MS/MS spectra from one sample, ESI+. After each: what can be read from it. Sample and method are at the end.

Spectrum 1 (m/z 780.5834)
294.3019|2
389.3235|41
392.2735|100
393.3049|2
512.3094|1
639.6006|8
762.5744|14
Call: Ion formula probably C45H83NO7P+. Retention time: 52.3 min.

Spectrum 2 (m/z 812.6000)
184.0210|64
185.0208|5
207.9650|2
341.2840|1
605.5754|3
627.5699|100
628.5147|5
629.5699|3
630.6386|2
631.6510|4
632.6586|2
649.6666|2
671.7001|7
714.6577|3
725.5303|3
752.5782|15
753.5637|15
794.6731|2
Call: Ion formula probably C46H85NO8P+. The selected precursor is its M+2 isotope peak. Confidence 0.60. Retention time: 53.2 min.

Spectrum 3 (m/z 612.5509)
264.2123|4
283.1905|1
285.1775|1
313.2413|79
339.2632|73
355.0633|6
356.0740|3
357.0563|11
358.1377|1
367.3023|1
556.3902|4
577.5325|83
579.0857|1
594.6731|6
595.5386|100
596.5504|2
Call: Ion formula probably C37H74NO5+. Some main peaks are unassigned, so the spectrum may be mixed. Retention time: 53.3 min.

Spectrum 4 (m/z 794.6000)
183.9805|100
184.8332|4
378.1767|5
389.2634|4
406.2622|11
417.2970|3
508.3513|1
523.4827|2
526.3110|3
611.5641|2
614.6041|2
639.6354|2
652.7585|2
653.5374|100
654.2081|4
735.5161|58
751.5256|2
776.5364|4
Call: Ion formula probably C46H85NO7P+. A better scan would help confirm this. Retention time: 53.4 min.

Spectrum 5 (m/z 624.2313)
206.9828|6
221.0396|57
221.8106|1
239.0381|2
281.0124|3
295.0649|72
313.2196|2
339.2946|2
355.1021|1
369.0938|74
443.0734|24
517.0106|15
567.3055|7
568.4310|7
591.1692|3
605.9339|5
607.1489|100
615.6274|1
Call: Reads as siloxane background ion. A better scan would help confirm this. Confidence 0.93. Retention time: 53.1 min.

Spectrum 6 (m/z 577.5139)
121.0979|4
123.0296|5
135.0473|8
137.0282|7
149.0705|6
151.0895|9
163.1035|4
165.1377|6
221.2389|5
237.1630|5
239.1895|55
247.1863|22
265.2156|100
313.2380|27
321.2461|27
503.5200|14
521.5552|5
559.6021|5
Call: Ion formula probably C37H69O4+. A better scan would help confirm this. Retention time: 53.3 min.

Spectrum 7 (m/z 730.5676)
184.0174|3
266.2405|2
339.2723|9
364.2514|100
367.2849|30 C25H37NO+•
367.8913|1
390.2558|2
391.2879|1
392.2735|42
418.2894|4
589.5590|3
712.5831|20
Call: Ion C41H81NO7P+, likely [M+H]+ of C41H80NO7P; structure open. A better scan would help confirm this. Confidence 0.79. Retention time: 52.8 min.

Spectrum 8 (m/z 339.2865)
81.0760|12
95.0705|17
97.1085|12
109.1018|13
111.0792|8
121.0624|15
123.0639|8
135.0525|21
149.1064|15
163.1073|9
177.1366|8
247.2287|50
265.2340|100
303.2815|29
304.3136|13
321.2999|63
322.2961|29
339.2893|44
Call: Ion formula probably C21H39O3+. A better scan would help confirm this. Some main peaks are unassigned, so the spectrum may be mixed. Retention time: 53.5 min.

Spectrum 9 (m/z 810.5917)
184.0303|100
185.0036|3
617.7407|3
625.5338|10
627.5441|12
628.6125|9
629.6601|43
630.6484|33 C43H84NO+ (C3HO7P lost)
631.6575|6
632.6451|4
646.6894|3
647.6606|17
648.6334|14
669.6138|19 C45H81O3+ (CH4NO5P lost)
750.5671|8
751.5631|74
752.5781|4
793.6639|2
Call: A weak lead: PC 38:4, C46H84NO8P, [M+H]+. Confidence 0.59. Retention time: 53.3 min.

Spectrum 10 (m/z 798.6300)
184.0056|100
184.9126|5
392.3349|1
459.2552|2
460.2753|2
504.4193|1
558.5057|1
599.6119|2
613.5435|3
615.6289|1
656.7531|2
657.6099|71 C44H81O3+ (C2H8NO4P lost)
658.5943|2
664.5090|2
738.5912|5
739.5378|11
755.6184|5
780.6084|1
Call: Ion formula probably C46H89NO7P+. A better scan would help confirm this. Confidence 0.72. Retention time: 52.9 min.

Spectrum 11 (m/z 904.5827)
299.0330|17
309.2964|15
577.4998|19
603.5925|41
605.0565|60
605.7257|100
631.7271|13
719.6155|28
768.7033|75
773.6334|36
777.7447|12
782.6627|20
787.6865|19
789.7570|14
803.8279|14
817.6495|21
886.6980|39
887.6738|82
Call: Ion formula probably C47H87NO13P+. Some main peaks are unassigned, so the spectrum may be mixed. Retention time: 52.0 min.

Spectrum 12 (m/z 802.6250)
183.9911|100 C7H5O4P+•
184.9448|3
186.1349|1
385.3730|2
414.3349|1
418.2980|9
603.5443|14
617.6344|5
661.5906|6
679.5568|2
743.5086|3
759.5591|18
760.6112|4
767.5622|1
784.7037|4
785.5983|1
Call: Ion formula probably C45H89NO8P+. A better scan would help confirm this. Confidence 0.70. Retention time: 51.9 min.

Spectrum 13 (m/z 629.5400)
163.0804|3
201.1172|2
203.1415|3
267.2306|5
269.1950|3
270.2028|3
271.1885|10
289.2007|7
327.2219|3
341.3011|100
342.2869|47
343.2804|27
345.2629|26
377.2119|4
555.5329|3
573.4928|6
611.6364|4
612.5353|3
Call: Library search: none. Candidate ion formulas, none certain: C36H73N2O6+, score 0.42. Retention time: 52.1 min.

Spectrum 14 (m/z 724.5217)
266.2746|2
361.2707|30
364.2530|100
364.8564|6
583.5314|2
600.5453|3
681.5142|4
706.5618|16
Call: Ion formula probably C41H75NO7P+. Retention time: 53.0 min.

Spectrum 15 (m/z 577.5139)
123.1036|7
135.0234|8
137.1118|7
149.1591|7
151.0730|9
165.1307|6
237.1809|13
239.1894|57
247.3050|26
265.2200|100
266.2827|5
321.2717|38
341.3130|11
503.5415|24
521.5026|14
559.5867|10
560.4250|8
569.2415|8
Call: Ion formula C37H69O4+; adduct and structure open. A better scan would help confirm this. Retention time: 52.3 min.

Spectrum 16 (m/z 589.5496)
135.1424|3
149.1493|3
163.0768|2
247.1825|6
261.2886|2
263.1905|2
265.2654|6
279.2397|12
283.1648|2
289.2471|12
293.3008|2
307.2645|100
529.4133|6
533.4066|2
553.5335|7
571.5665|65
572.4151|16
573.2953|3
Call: Ion formula C39H73O3+; adduct and structure open. A better scan would help confirm this. Retention time: 53.2 min.

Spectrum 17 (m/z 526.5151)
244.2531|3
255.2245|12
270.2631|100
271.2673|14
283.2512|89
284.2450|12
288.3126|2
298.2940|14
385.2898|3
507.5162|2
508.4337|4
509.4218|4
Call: Ion formula C33H68NO3+; adduct and structure open. A better scan would help confirm this. Retention time: 52.6 min.

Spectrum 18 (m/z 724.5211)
266.2549|1
269.2003|1
361.2501|29 C26H33O+
364.2579|100 C18H39NO4P+
583.5173|2
600.5416|3
681.5096|5
706.5354|16
Call: Ion formula probably C41H75NO7P+. Confidence 0.70. Retention time: 51.9 min.

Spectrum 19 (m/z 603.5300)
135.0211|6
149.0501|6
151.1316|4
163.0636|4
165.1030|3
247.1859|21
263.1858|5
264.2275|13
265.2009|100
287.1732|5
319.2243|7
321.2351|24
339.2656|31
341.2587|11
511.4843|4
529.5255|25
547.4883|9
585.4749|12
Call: Ion formula probably C39H71O4+. Some main peaks are unassigned, so the spectrum may be mixed. Retention time: 53.6 min.

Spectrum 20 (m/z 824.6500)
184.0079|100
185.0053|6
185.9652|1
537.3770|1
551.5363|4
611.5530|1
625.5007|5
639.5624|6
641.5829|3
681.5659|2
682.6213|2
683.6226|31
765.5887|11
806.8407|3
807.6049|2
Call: Ion formula probably C48H91NO7P+. A better scan would help confirm this. Retention time: 52.0 min.

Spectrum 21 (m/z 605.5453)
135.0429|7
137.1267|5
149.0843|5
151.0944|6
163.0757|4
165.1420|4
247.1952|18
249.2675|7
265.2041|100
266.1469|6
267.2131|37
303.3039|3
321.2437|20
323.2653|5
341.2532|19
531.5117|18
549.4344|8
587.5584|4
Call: Ion formula C39H73O4+; adduct and structure open. A better scan would help confirm this. Retention time: 52.6 min.

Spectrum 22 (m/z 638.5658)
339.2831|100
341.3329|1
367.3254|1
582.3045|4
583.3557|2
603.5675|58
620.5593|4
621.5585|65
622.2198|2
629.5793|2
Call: Ion formula C39H76NO5+; adduct and structure open. A better scan would help confirm this. Some main peaks are unassigned, so the spectrum may be mixed. Retention time: 53.5 min.

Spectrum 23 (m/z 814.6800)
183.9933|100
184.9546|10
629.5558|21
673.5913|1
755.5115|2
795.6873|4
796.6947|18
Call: Ion formula probably C47H94N2O6P+. The selected precursor is its M+1 isotope peak. Retention time: 53.2 min.

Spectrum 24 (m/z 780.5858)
184.0230|4
294.2685|2
361.2476|22 C19H38O4P+
364.2500|1
387.2803|1
388.2908|2
389.2993|33
390.2599|2
392.2763|85 C23H38NO4+
393.2613|5
394.3525|2
417.3002|1
420.2972|100
420.9331|5
512.3125|1
639.5868|25
721.4961|4
762.6074|26
Call: Ion formula probably C45H83NO7P+. A better scan would help confirm this. Confidence 0.82. Retention time: 53.4 min.

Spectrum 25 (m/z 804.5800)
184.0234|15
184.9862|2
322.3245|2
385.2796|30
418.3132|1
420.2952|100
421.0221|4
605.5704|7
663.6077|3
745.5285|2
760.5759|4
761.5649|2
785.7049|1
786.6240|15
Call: Ion formula probably C47H83NO7P+. A better scan would help confirm this. Confidence 0.55. Retention time: 52.7 min.

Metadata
Organism: Homo sapiens
Mass spectrometer: LTQ Orbitrap Velos
Preparation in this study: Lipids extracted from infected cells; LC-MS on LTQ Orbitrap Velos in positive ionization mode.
Dose: MOI 5
Treatment: icSARS-CoV delta ORF6 mutant infection
Strain: 2B4
Method: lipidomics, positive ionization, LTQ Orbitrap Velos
Material: cells
Time: 12 h post-infection
Title: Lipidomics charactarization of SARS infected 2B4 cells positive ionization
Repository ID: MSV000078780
